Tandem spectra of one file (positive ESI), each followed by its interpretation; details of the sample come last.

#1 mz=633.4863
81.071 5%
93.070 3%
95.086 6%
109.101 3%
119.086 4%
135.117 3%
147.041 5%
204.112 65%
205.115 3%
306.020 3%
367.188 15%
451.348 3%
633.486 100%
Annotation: Low-mass fragments fit 119.086 C9H11+, 109.101 C8H13+, 95.086 C7H11+, 81.071 C6H9+. It comes off at 606 s.

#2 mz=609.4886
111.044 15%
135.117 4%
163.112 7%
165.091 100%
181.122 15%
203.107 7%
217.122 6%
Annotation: Low-mass fragments fit 163.112 C11H15O+, 111.044 C6H7O2+. It comes off at 606 s.

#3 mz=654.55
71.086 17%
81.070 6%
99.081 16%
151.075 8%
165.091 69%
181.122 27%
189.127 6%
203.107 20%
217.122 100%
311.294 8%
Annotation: Low-mass fragments fit 99.081 C6H11O+, 81.070 C6H9+, 71.086 C5H11+. It comes off at 606 s.

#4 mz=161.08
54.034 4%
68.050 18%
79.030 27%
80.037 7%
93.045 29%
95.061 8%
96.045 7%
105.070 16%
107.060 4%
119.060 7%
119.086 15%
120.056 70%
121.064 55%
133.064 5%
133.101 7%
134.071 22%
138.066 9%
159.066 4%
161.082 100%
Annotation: Low-mass fragments fit 107.060 C6H7N2+, 96.045 C5H6NO+, 95.061 C5H7N2+, 93.045 C5H5N2+, 79.030 C4H3N2+, 68.050 C4H6N+. It comes off at 611 s.

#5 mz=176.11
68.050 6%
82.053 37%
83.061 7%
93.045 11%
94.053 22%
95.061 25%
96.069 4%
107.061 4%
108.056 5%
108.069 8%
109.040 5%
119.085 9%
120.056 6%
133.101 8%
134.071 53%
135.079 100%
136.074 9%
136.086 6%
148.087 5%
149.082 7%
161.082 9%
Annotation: No annotation. It comes off at 612 s.

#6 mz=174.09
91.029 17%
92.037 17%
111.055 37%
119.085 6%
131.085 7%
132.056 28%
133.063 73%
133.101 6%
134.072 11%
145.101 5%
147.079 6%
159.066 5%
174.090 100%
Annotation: Low-mass fragments fit 134.072 C7H8N3+, 132.056 C7H6N3+, 131.085 C10H11+, 119.085 C9H11+. It comes off at 614 s.

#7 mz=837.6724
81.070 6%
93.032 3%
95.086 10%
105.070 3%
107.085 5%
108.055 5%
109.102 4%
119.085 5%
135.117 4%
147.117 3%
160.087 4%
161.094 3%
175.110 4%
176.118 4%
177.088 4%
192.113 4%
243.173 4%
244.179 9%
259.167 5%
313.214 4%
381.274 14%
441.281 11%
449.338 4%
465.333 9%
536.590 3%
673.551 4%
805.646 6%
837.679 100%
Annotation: Low-mass fragments fit 160.087 C9H10N3+, 147.117 C11H15+, 119.085 C9H11+, 109.102 C8H13+, 107.085 C8H11+, 105.070 C8H9+, 95.086 C7H11+, 81.070 C6H9+. It comes off at 616 s.

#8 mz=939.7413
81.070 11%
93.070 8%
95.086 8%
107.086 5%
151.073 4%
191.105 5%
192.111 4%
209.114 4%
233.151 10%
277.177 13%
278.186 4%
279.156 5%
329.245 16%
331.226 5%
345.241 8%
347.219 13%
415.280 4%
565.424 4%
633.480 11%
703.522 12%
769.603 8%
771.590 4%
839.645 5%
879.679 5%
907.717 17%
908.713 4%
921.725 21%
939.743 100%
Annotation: Low-mass fragments fit 107.086 C8H11+, 95.086 C7H11+, 93.070 C7H9+, 81.070 C6H9+. It comes off at 617 s.

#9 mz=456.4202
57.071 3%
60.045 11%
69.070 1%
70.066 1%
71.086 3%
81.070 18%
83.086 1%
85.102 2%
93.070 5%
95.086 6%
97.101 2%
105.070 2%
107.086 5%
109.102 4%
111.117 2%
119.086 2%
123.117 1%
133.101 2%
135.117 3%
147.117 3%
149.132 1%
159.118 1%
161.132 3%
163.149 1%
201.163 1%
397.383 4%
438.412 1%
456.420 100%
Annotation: Low-mass fragments fit 163.149 C12H19+, 161.132 C12H17+, 147.117 C11H15+, 123.117 C9H15+, 119.086 C9H11+, 111.117 C8H15+, 109.102 C8H13+, 107.086 C8H11+, 105.070 C8H9+, 97.101 C7H13+, 95.086 C7H11+, 93.070 C7H9+, 85.102 C6H13+, 83.086 C6H11+, 81.070 C6H9+, 71.086 C5H11+, 70.066 C4H8N+, 69.070 C5H9+. It comes off at 617 s.

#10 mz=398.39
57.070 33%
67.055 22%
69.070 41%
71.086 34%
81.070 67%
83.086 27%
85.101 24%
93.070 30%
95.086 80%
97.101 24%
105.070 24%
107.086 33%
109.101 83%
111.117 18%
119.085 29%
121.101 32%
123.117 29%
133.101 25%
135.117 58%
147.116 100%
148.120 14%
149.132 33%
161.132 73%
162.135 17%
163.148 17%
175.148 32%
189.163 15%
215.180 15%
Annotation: Low-mass fragments fit 163.148 C12H19+, 161.132 C12H17+, 149.132 C11H17+, 147.116 C11H15+, 123.117 C9H15+, 119.085 C9H11+, 111.117 C8H15+, 109.101 C8H13+, 107.086 C8H11+, 105.070 C8H9+, 97.101 C7H13+, 95.086 C7H11+, 93.070 C7H9+, 85.101 C6H13+, 83.086 C6H11+, 81.070 C6H9+, 71.086 C5H11+, 69.070 C5H9+, 67.055 C5H7+, 57.070 C4H9+. It comes off at 617 s.

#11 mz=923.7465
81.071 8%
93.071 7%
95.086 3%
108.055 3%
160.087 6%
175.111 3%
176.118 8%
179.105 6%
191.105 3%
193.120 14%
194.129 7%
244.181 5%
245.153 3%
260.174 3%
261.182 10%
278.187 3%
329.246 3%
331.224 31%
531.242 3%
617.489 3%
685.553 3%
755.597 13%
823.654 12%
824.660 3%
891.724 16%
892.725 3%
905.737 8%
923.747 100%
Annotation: Low-mass fragments fit 160.087 C9H10N3+, 108.055 C5H6N3+, 95.086 C7H11+. It comes off at 618 s.

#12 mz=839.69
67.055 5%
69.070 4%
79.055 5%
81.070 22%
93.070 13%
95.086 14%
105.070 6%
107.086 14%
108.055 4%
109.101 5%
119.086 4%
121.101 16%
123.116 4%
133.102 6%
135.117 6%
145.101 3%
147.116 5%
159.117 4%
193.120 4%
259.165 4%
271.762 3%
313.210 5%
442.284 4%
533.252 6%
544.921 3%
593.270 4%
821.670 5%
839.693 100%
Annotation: Low-mass fragments fit 159.117 C12H15+, 147.116 C11H15+, 145.101 C11H13+, 119.086 C9H11+, 109.101 C8H13+, 107.086 C8H11+, 105.070 C8H9+, 95.086 C7H11+, 93.070 C7H9+, 81.070 C6H9+, 79.055 C6H7+, 69.070 C5H9+, 67.055 C5H7+. It comes off at 618 s.

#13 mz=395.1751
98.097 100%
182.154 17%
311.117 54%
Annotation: Low-mass fragments fit 98.097 C6H12N+. It comes off at 618 s.

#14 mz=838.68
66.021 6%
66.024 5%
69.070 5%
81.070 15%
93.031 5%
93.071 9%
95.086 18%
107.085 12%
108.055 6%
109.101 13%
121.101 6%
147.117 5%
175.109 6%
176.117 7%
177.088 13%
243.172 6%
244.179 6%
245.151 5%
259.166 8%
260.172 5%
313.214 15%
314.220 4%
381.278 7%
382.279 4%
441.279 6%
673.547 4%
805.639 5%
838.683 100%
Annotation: Low-mass fragments fit 147.117 C11H15+, 109.101 C8H13+, 108.055 C5H6N3+, 107.085 C8H11+, 95.086 C7H11+, 81.070 C6H9+, 69.070 C5H9+. It comes off at 619 s.

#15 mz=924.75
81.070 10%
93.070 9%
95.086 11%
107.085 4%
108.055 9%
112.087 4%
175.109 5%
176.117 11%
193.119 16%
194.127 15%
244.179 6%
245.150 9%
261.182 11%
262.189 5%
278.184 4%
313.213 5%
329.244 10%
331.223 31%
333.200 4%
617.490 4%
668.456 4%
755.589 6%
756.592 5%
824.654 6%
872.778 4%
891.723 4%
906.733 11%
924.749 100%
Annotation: Low-mass fragments fit 112.087 C5H10N3+, 107.085 C8H11+, 95.086 C7H11+, 93.070 C7H9+, 81.070 C6H9+. It comes off at 619 s.

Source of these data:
Sample origin: Euphorbiaceae
MS platform: Q-Exactive Plus
Preparation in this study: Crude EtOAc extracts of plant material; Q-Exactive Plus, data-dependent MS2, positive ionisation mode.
Extract: ethyl acetate
Setting: New Caledonia
Material: plant crude extract
Method: Q-Exactive Plus, ddMS2, positive mode
Study: New Caledonian Euphorbiaceae part1
Accession: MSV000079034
